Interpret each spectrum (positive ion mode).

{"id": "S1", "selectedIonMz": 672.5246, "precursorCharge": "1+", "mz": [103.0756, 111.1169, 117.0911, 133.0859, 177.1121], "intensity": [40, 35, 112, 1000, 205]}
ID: Small ions: 133.0859 C6H13O3+, 117.0911 C6H13O2+. Possible markers: 133.0859 (polyethylene glycol unit). Formula: undetermined. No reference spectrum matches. RT = 382 s

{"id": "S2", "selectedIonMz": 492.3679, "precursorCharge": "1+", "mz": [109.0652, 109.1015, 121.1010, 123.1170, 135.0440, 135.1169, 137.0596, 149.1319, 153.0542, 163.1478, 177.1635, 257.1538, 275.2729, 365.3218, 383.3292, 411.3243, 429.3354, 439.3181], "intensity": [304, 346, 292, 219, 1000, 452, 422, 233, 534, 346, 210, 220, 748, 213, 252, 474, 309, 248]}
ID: Small ions: 163.1478 C12H19+, 149.1319 C11H17+, 135.1169 C10H15+, 123.1170 C9H15+, 121.1010 C9H13+, 109.1015 C8H13+, 109.0652 C7H9O+. Formula: undetermined. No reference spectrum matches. RT = 382 s

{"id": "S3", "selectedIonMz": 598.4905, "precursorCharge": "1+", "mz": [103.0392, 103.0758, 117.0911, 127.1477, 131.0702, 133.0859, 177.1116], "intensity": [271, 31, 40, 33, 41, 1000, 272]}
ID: Small ions: 133.0859 C6H13O3+, 103.0392 C4H7O3+. Possible markers: 133.0859 (polyethylene glycol unit). Formula: undetermined. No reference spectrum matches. RT = 382 s

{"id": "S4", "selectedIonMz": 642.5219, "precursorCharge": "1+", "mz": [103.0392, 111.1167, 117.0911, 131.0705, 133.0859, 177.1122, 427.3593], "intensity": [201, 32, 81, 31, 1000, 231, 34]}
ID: Small ions: 133.0859 C6H13O3+, 117.0911 C6H13O2+, 103.0392 C4H7O3+. Possible markers: 133.0859 (polyethylene glycol unit). Formula: undetermined. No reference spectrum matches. RT = 382 s

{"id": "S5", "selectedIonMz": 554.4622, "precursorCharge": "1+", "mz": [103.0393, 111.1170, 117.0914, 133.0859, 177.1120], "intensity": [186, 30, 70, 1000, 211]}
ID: Small ions: 133.0859 C6H13O3+, 117.0914 C6H13O2+, 103.0393 C4H7O3+. Possible markers: 133.0859 (polyethylene glycol unit). Formula: undetermined. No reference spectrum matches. RT = 382 s

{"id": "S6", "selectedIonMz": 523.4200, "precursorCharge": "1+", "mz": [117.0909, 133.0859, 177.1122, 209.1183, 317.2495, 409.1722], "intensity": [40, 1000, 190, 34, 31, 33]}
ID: Small ions: 133.0859 C6H13O3+. Possible markers: 133.0859 (polyethylene glycol unit). Formula: undetermined. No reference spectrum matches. RT = 382 s

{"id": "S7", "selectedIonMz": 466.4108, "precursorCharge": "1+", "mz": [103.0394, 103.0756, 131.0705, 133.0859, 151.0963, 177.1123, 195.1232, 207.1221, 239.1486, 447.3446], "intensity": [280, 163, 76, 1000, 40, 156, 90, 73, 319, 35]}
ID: Small ions: 133.0859 C6H13O3+, 131.0705 C6H11O3+, 103.0756 C5H11O2+, 103.0394 C4H7O3+. Possible markers: 133.0859 (polyethylene glycol unit). Formula: undetermined. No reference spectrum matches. RT = 384 s

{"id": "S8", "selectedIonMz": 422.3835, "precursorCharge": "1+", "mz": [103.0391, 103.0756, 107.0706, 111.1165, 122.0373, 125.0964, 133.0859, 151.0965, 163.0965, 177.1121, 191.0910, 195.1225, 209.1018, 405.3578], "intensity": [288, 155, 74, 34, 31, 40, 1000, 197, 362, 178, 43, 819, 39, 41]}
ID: Small ions: 151.0965 C6H15O4+, 133.0859 C6H13O3+, 107.0706 C4H11O3+, 103.0756 C5H11O2+, 103.0391 C4H7O3+. Possible markers: 133.0859 (polyethylene glycol unit). Formula: undetermined. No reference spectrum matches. RT = 384 s

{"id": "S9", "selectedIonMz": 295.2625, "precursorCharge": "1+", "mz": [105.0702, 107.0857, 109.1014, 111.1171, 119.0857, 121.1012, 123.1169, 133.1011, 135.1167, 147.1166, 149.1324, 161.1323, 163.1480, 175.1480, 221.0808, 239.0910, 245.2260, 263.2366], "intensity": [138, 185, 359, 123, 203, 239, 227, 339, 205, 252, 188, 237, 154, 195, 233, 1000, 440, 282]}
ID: Small ions: 163.1480 C12H19+, 149.1324 C11H17+, 135.1167 C10H15+, 123.1169 C9H15+, 121.1012 C9H13+, 111.1171 C8H15+, 109.1014 C8H13+, 107.0857 C8H11+. Formula: undetermined. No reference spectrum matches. RT = 385 s

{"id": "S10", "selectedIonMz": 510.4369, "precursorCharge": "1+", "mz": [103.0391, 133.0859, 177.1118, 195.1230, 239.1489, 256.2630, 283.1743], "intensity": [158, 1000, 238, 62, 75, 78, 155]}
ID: Small ions: 133.0859 C6H13O3+, 103.0391 C4H7O3+. Possible markers: 133.0859 (polyethylene glycol unit). Formula: undetermined. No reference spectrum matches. RT = 386 s

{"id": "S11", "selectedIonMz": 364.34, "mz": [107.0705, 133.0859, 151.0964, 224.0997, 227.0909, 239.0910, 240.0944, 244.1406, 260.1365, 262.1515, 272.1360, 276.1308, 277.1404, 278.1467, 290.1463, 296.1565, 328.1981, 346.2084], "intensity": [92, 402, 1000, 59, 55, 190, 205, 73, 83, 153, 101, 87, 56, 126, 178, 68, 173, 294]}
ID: Small ions: 133.0859 C6H13O3+, 107.0705 C4H11O3+. Possible markers: 133.0859 (polyethylene glycol unit). Formula: undetermined. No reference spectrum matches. RT = 387 s

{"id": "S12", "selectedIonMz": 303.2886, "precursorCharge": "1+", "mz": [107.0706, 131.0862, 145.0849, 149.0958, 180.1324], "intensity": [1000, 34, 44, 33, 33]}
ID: Small ions: 107.0706 C4H11O3+. Formula: undetermined. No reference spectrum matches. RT = 387 s

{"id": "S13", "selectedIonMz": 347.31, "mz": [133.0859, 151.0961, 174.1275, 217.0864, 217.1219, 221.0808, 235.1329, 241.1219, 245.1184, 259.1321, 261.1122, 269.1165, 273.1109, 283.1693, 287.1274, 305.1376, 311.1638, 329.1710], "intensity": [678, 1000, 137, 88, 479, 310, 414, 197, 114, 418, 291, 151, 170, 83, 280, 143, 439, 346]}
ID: Small ions: 133.0859 C6H13O3+. Possible markers: 133.0859 (polyethylene glycol unit). Formula: undetermined. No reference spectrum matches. RT = 388 s

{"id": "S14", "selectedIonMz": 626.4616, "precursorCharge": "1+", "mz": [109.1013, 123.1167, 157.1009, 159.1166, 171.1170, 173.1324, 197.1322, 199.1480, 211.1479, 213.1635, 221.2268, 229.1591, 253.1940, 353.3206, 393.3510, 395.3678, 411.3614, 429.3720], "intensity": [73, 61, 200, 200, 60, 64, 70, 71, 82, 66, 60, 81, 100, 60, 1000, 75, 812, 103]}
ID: Small ions: 173.1324 C13H17+, 171.1170 C13H15+, 159.1166 C12H15+, 157.1009 C12H13+, 123.1167 C9H15+, 109.1013 C8H13+. Formula: undetermined. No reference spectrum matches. RT = 388 s

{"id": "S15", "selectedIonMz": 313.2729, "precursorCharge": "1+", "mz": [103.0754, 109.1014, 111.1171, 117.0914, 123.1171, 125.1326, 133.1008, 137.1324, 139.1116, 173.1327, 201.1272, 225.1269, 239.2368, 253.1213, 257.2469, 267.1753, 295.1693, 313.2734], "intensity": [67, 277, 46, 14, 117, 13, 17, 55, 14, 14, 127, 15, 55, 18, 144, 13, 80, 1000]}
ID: Small ions: 137.1324 C10H17+, 123.1171 C9H15+, 117.0914 C6H13O2+, 111.1171 C8H15+, 109.1014 C8H13+, 103.0754 C5H11O2+. Formula: undetermined. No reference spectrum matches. RT = 390 s

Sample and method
Listed for the study as a whole: Homo sapiens, Felis catus
Instrument: qExactive
Method: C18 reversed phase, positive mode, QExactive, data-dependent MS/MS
Extract: 70% methanol swab extract
Project: Fermentation Festival Samples GNPS
Keywords: Fermentation
